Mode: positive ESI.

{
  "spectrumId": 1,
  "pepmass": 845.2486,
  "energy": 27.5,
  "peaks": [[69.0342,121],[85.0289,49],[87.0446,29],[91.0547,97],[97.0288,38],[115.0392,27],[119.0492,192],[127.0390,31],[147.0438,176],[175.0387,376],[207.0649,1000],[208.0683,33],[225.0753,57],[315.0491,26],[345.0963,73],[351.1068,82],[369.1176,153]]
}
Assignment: Best ion formula, uncertain: C40H45O20+. Confidence 0.71.
Peaks:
  69.0342 C4H5O+
  85.0289 C4H5O2+
  91.0547 C7H7+
  119.0492 C8H7O+
  147.0438 C9H7O2+
  175.0387 C10H7O3+
  207.0649 C11H11O4+
  225.0753 C11H13O5+
  345.0963 C18H17O7+
  351.1068 C17H19O8+
  369.1176 C17H21O9+

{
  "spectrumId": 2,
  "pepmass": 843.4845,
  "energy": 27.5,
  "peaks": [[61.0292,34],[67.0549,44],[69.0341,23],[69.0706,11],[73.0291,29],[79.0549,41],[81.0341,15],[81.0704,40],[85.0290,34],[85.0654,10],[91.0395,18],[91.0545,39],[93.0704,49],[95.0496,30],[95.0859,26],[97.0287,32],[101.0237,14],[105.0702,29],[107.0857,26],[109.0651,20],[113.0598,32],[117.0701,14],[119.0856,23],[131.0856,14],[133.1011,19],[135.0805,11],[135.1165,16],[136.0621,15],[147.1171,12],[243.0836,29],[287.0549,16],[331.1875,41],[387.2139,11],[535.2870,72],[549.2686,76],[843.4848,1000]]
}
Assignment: Low-mass fragments fit 147.1171 C11H15+, 136.0621 C5H6N5+, 135.1165 C10H15+, 135.0805 C9H11O+, 133.1011 C10H13+, 131.0856 C10H11+, 119.0856 C9H11+, 117.0701 C9H9+, 113.0598 C6H9O2+, 109.0651 C7H9O+, 107.0857 C8H11+, 105.0702 C8H9+, 101.0237 C4H5O3+, 97.0287 C5H5O2+, 95.0859 C7H11+, 95.0496 C6H7O+, 93.0704 C7H9+, 91.0545 C7H7+, 91.0395 C3H7O3+, 85.0290 C4H5O2+, 81.0704 C6H9+.

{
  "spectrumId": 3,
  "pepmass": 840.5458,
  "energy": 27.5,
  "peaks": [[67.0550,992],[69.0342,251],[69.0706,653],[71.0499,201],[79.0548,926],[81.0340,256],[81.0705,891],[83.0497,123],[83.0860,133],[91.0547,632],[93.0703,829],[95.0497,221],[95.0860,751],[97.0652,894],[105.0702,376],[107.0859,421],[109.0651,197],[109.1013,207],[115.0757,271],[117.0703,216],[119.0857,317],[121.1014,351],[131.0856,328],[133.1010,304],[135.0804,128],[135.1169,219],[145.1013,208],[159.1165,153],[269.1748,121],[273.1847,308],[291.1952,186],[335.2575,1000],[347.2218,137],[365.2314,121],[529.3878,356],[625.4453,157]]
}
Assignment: Low-mass fragments fit 159.1165 C12H15+, 145.1013 C11H13+, 135.1169 C10H15+, 135.0804 C9H11O+, 133.1010 C10H13+, 131.0856 C10H11+, 121.1014 C9H13+, 119.0857 C9H11+, 117.0703 C9H9+, 115.0757 C6H11O2+, 109.1013 C8H13+, 109.0651 C7H9O+, 107.0859 C8H11+, 105.0702 C8H9+, 97.0652 C6H9O+, 95.0860 C7H11+, 95.0497 C6H7O+, 93.0703 C7H9+, 91.0547 C7H7+, 83.0860 C6H11+, 83.0497 C5H7O+, 81.0340 C5H5O+.

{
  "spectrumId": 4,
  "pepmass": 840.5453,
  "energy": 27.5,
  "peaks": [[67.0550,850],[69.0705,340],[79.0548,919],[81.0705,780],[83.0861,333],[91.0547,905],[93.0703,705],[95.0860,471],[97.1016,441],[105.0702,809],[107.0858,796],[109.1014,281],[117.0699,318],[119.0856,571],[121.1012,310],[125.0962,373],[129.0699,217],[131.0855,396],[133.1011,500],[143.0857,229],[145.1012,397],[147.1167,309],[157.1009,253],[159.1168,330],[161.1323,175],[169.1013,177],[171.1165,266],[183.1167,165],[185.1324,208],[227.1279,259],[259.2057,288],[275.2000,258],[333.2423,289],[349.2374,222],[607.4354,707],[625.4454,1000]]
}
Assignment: Low-mass fragments fit 171.1165 C13H15+, 169.1013 C13H13+, 161.1323 C12H17+, 159.1168 C12H15+, 157.1009 C12H13+, 147.1167 C11H15+, 145.1012 C11H13+, 143.0857 C11H11+, 133.1011 C10H13+, 131.0855 C10H11+, 129.0699 C10H9+, 125.0962 C8H13O+, 121.1012 C9H13+, 119.0856 C9H11+, 117.0699 C9H9+, 109.1014 C8H13+, 107.0858 C8H11+, 105.0702 C8H9+, 97.1016 C7H13+, 95.0860 C7H11+, 93.0703 C7H9+, 91.0547 C7H7+.

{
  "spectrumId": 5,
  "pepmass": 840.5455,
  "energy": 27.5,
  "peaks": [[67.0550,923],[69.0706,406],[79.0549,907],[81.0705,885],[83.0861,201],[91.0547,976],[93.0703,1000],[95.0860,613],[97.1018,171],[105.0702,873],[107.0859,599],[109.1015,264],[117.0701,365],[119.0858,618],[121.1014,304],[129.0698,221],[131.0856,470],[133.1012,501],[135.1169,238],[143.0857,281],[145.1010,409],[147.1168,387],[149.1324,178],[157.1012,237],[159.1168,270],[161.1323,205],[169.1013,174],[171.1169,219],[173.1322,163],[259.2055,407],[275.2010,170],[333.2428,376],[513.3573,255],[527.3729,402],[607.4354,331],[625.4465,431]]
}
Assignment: Low-mass fragments fit 173.1322 C13H17+, 171.1169 C13H15+, 169.1013 C13H13+, 161.1323 C12H17+, 159.1168 C12H15+, 157.1012 C12H13+, 149.1324 C11H17+, 147.1168 C11H15+, 145.1010 C11H13+, 143.0857 C11H11+, 135.1169 C10H15+, 133.1012 C10H13+, 131.0856 C10H11+, 129.0698 C10H9+, 121.1014 C9H13+, 119.0858 C9H11+, 117.0701 C9H9+, 109.1015 C8H13+, 107.0859 C8H11+, 105.0702 C8H9+, 95.0860 C7H11+, 93.0703 C7H9+, 91.0547 C7H7+.

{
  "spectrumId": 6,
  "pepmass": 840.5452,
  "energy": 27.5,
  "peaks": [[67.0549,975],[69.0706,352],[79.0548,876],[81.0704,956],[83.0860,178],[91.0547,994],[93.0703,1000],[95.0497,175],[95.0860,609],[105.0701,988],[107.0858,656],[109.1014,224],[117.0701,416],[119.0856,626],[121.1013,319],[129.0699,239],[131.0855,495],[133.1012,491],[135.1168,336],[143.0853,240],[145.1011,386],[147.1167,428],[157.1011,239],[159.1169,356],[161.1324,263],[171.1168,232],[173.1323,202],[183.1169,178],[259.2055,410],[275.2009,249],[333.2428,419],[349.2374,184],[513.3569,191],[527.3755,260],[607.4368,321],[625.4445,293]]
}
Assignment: Low-mass fragments fit 173.1323 C13H17+, 171.1168 C13H15+, 161.1324 C12H17+, 159.1169 C12H15+, 157.1011 C12H13+, 147.1167 C11H15+, 145.1011 C11H13+, 143.0853 C11H11+, 135.1168 C10H15+, 133.1012 C10H13+, 131.0855 C10H11+, 129.0699 C10H9+, 121.1013 C9H13+, 119.0856 C9H11+, 117.0701 C9H9+, 109.1014 C8H13+, 107.0858 C8H11+, 105.0701 C8H9+, 95.0860 C7H11+, 95.0497 C6H7O+, 93.0703 C7H9+, 91.0547 C7H7+, 83.0860 C6H11+, 81.0704 C6H9+. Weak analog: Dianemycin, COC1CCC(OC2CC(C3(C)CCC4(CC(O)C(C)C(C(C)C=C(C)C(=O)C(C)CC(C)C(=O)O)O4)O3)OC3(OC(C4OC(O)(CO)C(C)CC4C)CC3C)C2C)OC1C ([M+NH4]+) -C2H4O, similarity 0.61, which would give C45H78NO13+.

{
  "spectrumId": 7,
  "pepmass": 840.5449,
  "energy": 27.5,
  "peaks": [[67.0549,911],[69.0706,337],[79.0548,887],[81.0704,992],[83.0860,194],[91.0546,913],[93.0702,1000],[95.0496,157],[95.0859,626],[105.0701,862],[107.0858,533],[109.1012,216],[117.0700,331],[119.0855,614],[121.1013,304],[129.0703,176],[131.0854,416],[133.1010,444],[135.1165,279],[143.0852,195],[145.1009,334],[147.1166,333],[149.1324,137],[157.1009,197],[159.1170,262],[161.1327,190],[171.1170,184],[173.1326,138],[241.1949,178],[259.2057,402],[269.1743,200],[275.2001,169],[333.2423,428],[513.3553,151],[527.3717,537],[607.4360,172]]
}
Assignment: Low-mass fragments fit 173.1326 C13H17+, 171.1170 C13H15+, 161.1327 C12H17+, 159.1170 C12H15+, 157.1009 C12H13+, 149.1324 C11H17+, 147.1166 C11H15+, 145.1009 C11H13+, 143.0852 C11H11+, 135.1165 C10H15+, 133.1010 C10H13+, 131.0854 C10H11+, 129.0703 C10H9+, 121.1013 C9H13+, 119.0855 C9H11+, 117.0700 C9H9+, 109.1012 C8H13+, 107.0858 C8H11+, 105.0701 C8H9+, 95.0859 C7H11+, 95.0496 C6H7O+, 93.0702 C7H9+, 91.0546 C7H7+, 83.0860 C6H11+, 81.0704 C6H9+, 79.0548 C6H7+. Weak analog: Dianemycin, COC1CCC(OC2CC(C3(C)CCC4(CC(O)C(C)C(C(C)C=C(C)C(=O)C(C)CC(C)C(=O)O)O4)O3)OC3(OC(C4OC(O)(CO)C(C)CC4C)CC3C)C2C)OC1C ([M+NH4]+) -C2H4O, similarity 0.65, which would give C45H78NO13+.

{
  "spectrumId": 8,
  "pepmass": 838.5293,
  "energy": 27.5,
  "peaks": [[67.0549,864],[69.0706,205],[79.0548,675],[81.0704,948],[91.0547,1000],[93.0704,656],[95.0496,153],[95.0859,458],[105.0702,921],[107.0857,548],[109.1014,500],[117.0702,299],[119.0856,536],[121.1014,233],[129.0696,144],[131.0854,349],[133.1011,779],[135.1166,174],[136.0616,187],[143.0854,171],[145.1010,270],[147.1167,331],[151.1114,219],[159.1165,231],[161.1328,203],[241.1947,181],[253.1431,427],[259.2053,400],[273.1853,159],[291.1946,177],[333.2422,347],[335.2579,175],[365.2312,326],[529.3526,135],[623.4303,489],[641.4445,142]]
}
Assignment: Best ion formula, uncertain: C45H76NO13+. Confidence 0.51.
Peaks:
  67.0549 C5H7+
  69.0706 C5H9+
  79.0548 C6H7+
  81.0704 C6H9+
  91.0547 C7H7+
  93.0704 C7H9+
  95.0496 C6H7O+
  95.0859 C7H11+
  105.0702 C8H9+
  107.0857 C8H11+
  109.1014 C8H13+
  117.0702 C9H9+
  119.0856 C9H11+
  121.1014 C9H13+
  129.0696 C10H9+
  131.0854 C10H11+
  133.1011 C10H13+
  135.1166 C10H15+
  143.0854 C11H11+
  145.1010 C11H13+
  147.1167 C11H15+
  151.1114 C10H15O+
  159.1165 C12H15+
  161.1328 C12H17+
  241.1947 C18H25+
  253.1431 C14H21O4+
  259.2053 C18H27O+
  273.1853 C18H25O2+
  291.1946 C18H27O3+
  333.2422 C21H33O3+
  335.2579 C21H35O3+
  365.2312 C21H33O5+
  529.3526 C32H49O6+
